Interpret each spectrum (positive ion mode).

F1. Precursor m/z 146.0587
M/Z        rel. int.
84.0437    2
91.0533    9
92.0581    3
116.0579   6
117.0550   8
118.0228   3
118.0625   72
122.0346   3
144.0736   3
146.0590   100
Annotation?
Precursor loses CO to 118.0625. Small ions: 117.0550 C5H9O3+. Retention 50 s.

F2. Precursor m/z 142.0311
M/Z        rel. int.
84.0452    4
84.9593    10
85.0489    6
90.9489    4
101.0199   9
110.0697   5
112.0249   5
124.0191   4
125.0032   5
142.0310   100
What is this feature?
Precursor loses NH3 to 125.0032. Ion formula probably C6H8NOS+. A better scan would help confirm this. Retention 55 s.

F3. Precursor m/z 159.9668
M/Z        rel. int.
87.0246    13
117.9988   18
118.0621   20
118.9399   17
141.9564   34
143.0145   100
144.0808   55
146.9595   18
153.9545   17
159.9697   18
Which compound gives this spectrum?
Precursor loses H2O to 141.9564. Retention 65 s.

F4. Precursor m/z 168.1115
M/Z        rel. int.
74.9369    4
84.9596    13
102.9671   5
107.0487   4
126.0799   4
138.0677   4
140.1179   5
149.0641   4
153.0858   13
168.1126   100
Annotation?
No confident match or formula. Retention 74 s.

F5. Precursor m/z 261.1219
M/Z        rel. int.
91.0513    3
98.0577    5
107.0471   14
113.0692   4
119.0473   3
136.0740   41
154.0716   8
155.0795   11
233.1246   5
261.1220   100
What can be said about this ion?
Ion formula C14H17N2O3+; adduct and structure open. A better scan would help confirm this. Retention 86 s.

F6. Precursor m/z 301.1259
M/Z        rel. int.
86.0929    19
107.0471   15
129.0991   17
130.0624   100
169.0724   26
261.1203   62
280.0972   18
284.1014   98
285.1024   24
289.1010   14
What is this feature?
Ion C13H18N4NaO3+, likely [M+Na]+ of C13H18N4O3; structure open. A better scan would help confirm this. Confidence 0.71. Retention 90 s.
Candidates for C13H18N4O3 [M+Na]+, with the chance of each: Pentoxifylline, CC(=O)CCCCn1c(=O)c2c(ncn2C)n(C)c1=O: 0.15; none of these: 0.85

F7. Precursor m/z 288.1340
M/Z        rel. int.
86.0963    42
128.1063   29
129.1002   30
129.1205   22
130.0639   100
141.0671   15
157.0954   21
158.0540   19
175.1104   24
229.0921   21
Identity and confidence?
Ion formula probably C15H18N3O3+. A better scan would help confirm this. Confidence 0.78. Retention 124 s.

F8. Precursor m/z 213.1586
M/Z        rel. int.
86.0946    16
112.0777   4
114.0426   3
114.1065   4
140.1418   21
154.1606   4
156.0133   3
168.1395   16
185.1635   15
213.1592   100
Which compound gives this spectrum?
Precursor loses CO to 185.1635. Main product ions: 185.1635 C10H21N2O+, 140.1418 C9H18N+. Ion formula probably C11H21N2O2+. Retention 160 s.

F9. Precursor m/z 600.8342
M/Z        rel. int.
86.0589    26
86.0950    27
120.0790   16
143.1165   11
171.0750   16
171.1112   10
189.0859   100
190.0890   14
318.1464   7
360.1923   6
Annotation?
Small ions: 86.0950 C5H12N+, 86.0589 C4H8NO+. Retention 171 s.

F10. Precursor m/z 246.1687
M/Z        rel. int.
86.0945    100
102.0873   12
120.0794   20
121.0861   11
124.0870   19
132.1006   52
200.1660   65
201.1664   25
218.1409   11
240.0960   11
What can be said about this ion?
Assigned ions: 132.1006 C6H14NO2+, 121.0861 C5H13O3+, 120.0794 C8H10N+. Ion formula C12H24NO4+; adduct and structure open. Retention 181 s.

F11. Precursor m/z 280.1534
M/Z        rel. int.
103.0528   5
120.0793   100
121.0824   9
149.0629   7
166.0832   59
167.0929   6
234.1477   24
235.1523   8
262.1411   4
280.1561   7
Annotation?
Precursor loses CH2O2 to 234.1477. Ion formula C15H22NO4+; adduct and structure open. A better scan would help confirm this. Confidence 0.97. Retention 183 s.

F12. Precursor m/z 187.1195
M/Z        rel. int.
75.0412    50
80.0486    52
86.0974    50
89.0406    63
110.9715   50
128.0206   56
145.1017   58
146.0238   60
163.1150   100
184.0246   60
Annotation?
Small ions: 86.0974 C5H12N+. Retention 197 s.

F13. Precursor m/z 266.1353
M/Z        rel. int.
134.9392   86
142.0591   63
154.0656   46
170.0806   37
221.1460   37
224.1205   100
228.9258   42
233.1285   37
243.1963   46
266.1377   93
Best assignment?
Ion formula probably C12H21NNaO4+. This ion alone may not settle the call. Retention 204 s.

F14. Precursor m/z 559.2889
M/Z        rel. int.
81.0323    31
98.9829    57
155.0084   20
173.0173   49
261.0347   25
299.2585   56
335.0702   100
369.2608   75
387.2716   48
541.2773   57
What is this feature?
Precursor loses H2O to 541.2773. Fragments: 541.2773 C24H46O11P+, 369.2608 C21H37O5+, 335.0702 C9H20O11P+, 98.9829 H4O4P+. Probably LPI 15:0, C24H47O12P, as [M+H]+. Confidence 0.72. Retention 246 s.

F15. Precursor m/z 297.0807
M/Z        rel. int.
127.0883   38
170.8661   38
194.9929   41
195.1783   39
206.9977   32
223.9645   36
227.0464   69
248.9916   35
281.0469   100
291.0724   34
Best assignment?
Ion formula probably C12H13F3N2NaO2+. A better scan would help confirm this. Much of the strong signal is not assigned to this ion. Retention 254 s.

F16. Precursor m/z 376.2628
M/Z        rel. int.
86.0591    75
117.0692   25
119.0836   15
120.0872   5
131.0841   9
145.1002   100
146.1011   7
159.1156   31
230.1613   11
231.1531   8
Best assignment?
Ion C26H34NO+, likely [M+H]+ of C26H33NO; structure open. A better scan would help confirm this. Confidence 0.81. Retention 344 s.

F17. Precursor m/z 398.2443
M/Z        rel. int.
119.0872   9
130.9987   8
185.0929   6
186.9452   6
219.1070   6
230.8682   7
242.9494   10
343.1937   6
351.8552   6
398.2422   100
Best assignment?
Ion formula C26H33NNaO+; adduct and structure open. This ion alone may not settle the call. Retention 348 s.

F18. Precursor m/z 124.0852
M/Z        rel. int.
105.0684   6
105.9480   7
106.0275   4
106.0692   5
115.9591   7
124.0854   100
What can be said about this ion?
Ion formula probably C4H11N3Na+. A better scan would help confirm this. Retention 514 s.

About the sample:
Organism listed for the study: Homo sapiens
Acquired on: maXis
Preparation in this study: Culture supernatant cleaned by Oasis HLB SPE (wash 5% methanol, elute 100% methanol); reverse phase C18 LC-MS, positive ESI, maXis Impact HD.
This injection: extract: SPE, 100% methanol elution; method: C18 reverse phase, positive ESI, maXis Impact HD; material: culture supernatant; setting: anaerobic; strain: Propionibacterium acnes HL050PA1; medium: reinforced clostridial medium
Dataset: HMP cultures full set
MassIVE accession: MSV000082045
